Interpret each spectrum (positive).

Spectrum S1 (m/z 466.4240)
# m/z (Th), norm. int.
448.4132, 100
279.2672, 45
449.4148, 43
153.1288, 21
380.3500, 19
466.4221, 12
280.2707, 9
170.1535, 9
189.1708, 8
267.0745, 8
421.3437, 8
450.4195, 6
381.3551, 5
Ion formula probably C29H56NO3+. Estimated probability 0.83. Observed at 9.4 min.
Structure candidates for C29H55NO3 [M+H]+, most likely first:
  0.08 N-[(E)-16,18-dihydroxyoctadec-14-enyl]undec-2-enamide, CCCCCCCCC=CC(=O)NCCCCCCCCCCCCCC=CC(O)CCO
  0.92 something else
Annotated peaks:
  170.1535 C10H20NO+
  279.2672 C19H35O+
  380.3500 C24H46NO2+
  448.4132 C29H54NO2+
  466.4221 C29H56NO3+ (precursor)

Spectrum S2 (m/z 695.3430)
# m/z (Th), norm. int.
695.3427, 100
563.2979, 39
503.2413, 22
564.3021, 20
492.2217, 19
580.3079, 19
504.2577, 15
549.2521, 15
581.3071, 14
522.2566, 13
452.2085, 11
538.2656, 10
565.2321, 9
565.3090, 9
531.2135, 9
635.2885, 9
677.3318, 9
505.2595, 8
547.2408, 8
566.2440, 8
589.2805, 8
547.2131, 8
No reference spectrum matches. Formula candidates: C40H47N4O7+ (94% of fragment height). Precursor loses H2O to 677.3318, C5H8O4 to 563.2979. Observed at 9.7 min.

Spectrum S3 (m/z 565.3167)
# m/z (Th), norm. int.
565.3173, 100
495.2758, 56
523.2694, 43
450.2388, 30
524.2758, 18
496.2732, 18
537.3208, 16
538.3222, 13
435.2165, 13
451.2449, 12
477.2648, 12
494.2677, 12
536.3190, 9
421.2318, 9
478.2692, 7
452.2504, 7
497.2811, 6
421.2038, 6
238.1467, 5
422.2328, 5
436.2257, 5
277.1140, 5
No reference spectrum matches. No confident formula. Precursor loses CO to 537.3208, C3H6 to 523.2694. Observed at 10.0 min.

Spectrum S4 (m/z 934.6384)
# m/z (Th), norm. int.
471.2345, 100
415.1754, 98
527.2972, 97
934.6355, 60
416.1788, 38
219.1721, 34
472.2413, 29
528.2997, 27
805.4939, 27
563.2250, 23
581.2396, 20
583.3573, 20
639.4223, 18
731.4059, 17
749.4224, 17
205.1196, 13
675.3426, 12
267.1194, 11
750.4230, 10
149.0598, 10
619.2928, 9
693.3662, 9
Tentatively CC(C)(C)c1cc(CCC(=O)OCC(CO)(COC(=O)CCc2cc(C(C)(C)C)c(O)c(C(C)(C)C)c2)COC(=O)CCc2cc(C(C)(C)C)c(O)c(C(C)(C)C)c2)cc(C(C)(C)C)c1O or a related isomer (C56H84O10, [M+NH4]+). Another ion of the same compound would help confirm this. Estimated probability 0.51. Observed at 10.1 min.
Annotated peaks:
  149.0598 C9H9O2+
  415.1754 C23H27O7+
  471.2345 C27H35O7+
  527.2972 C31H43O7+
  639.4223 C39H59O7+
  749.4224 C44H61O10+
  934.6355 C56H88NO10+ (precursor)

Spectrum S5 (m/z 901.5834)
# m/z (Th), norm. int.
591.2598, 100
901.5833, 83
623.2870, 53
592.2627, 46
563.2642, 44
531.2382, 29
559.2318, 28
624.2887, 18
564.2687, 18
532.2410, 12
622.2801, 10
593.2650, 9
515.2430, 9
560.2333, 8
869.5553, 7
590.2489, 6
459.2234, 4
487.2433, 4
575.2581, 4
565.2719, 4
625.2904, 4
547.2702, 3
C56H77N4O6+; most likely C56H76N4O6 as [M+H]+. No structure assigned. Estimated probability 0.73. Observed at 10.7 min.
Structure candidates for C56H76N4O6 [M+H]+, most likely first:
  0.19 C=CC1=C(C)C2=NC1=CC1=NC(=CC3=C(C)C4=C(O)C(OC)(C(=O)OC)C(=C5NC(=C2)C(C)C5CCC(=O)OCC=C(C)CCCC(C)CCCC(C)CCCC(C)C)C4=N3)C(CC)=C1C
  0.81 something else
Annotated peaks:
  459.2234 C23H31N4O6+
  531.2382 C33H31N4O3+
  559.2318 C34H31N4O4+
  563.2642 C34H35N4O4+
  590.2489 C37H36NO6+
  591.2598 C35H35N4O5+
  623.2870 C36H39N4O6+
  869.5553 C55H73N4O5+
  901.5833 C56H77N4O6+ (precursor)

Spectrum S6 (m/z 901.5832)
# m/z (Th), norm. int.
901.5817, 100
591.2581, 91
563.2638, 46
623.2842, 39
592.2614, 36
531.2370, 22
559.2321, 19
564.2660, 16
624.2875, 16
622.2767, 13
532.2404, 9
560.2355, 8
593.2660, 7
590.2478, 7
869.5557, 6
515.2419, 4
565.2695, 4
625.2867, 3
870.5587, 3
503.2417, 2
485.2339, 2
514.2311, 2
Ion formula probably C56H77N4O6+. This scan alone may not settle the call. Estimated probability 0.73. Observed at 10.8 min.
Structure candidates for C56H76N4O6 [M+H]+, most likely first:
  0.12 C=CC1=C(C)C2=NC1=CC1=NC(=CC3=C(C)C4=C(O)C(OC)(C(=O)OC)C(=C5NC(=C2)C(C)C5CCC(=O)OCC=C(C)CCCC(C)CCCC(C)CCCC(C)C)C4=N3)C(CC)=C1C
  0.88 something else
Annotated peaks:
  531.2370 C33H31N4O3+
  559.2321 C34H31N4O4+
  563.2638 C34H35N4O4+
  591.2581 C35H35N4O5+
  622.2767 C36H38N4O6+•
  623.2842 C36H39N4O6+
  869.5557 C55H73N4O5+
  901.5817 C56H77N4O6+ (precursor)

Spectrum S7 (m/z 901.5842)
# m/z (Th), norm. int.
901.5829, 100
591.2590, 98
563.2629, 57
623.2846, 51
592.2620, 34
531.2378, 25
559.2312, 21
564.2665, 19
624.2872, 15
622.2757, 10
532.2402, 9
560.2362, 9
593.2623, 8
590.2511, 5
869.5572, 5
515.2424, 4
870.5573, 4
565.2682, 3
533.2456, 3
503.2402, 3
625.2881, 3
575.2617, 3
Ion formula probably C56H77N4O6+. This scan alone may not settle the call. Estimated probability 0.73. Observed at 10.8 min.
Structure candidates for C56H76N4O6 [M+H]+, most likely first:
  0.12 C=CC1=C(C)C2=NC1=CC1=NC(=CC3=C(C)C4=C(O)C(OC)(C(=O)OC)C(=C5NC(=C2)C(C)C5CCC(=O)OCC=C(C)CCCC(C)CCCC(C)CCCC(C)C)C4=N3)C(CC)=C1C
  0.88 something else
Annotated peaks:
  531.2378 C33H31N4O3+
  559.2312 C34H31N4O4+
  563.2629 C34H35N4O4+
  590.2511 C37H36NO6+
  591.2590 C35H35N4O5+
  622.2757 C36H38N4O6+•
  623.2846 C36H39N4O6+
  869.5572 C55H73N4O5+
  901.5829 C56H77N4O6+ (precursor)

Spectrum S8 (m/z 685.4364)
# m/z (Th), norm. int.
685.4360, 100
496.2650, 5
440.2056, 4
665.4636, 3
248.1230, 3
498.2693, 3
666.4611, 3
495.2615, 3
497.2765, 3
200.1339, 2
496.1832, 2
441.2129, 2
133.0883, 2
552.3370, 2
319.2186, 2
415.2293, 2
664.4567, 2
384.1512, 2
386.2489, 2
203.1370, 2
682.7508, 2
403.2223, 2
Ion formula probably C42H63NaO4P+. Another ion of the same compound would help confirm this. Observed at 11.7 min.

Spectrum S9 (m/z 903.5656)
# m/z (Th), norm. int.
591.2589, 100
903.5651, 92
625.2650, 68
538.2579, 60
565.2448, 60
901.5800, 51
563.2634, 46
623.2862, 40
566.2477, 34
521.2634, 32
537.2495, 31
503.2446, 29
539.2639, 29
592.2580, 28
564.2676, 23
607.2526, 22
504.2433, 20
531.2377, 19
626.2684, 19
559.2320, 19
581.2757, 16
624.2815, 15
C55H75N4O7+; most likely C55H74N4O7 as [M+H]+. No structure assigned. Class: Tetrapyrroles and derivatives. This scan alone may not settle the call. Estimated probability 0.71. Observed at 11.8 min.
Structure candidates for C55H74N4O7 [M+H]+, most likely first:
  0.34 C=Cc1c(C)c2cc3nc(c4c5nc(cc6[nH]c(cc1[nH]2)c(C)c6CC)C(C)=C5C(=O)OC4(O)C(=O)OC)C(CCC(=O)OCC=C(C)CCCC(C)CCCC(C)CCCC(C)C)C3C
  0.66 something else
Annotated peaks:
  503.2446 C32H31N4O2+
  521.2634 C30H37N2O6+
  537.2495 C32H33N4O4+
  538.2579 C34H36NO5+
  559.2320 C34H31N4O4+
  563.2634 C34H35N4O4+
  564.2676 C31H38N3O7+
  565.2448 C33H33N4O5+
  566.2477 C33H34N4O5+•
  581.2757 C34H37N4O5+
  591.2589 C35H35N4O5+
  592.2580 C36H36N2O6+•
  607.2526 C35H35N4O6+
  623.2862 C36H39N4O6+
  624.2815 C37H40N2O7+•
  625.2650 C35H37N4O7+
  903.5651 C55H75N4O7+ (precursor)

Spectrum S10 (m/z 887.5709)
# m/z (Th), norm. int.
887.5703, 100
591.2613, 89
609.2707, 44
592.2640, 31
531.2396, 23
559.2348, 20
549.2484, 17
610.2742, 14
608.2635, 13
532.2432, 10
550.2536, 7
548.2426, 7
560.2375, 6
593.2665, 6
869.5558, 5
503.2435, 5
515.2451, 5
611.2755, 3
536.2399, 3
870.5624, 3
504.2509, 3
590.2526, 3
Ion formula probably C55H75N4O6+. This scan alone may not settle the call. Estimated probability 0.63. Observed at 11.8 min.
Structure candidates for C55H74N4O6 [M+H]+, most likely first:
  0.20 Bacteriochlorophyll B, CC=C1c2cc3[nH]c4c(c3C)C(=O)C(C(=O)OC)c4c3nc(cc4[nH]c(cc(n2)C1C)c(C(C)=O)c4C)C(C)C3CCC(=O)OCC=C(C)CCCC(C)CCCC(C)CCCC(C)C
  0.80 something else
Annotated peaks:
  515.2451 C33H31N4O2+
  531.2396 C33H31N4O3+
  548.2426 C35H34NO5+
  549.2484 C33H33N4O4+
  559.2348 C34H31N4O4+
  591.2613 C35H35N4O5+
  608.2635 C35H36N4O6+•
  609.2707 C35H37N4O6+
  869.5558 C55H73N4O5+
  887.5703 C55H75N4O6+ (precursor)

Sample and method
Sample origin: Alcyonacea (coral)
Instrument: maXis 4G
Preparation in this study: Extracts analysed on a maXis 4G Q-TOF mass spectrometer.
Sample metadata: method: maXis 4G, LC-MS/MS; material: coral extract
Project: SIO coral
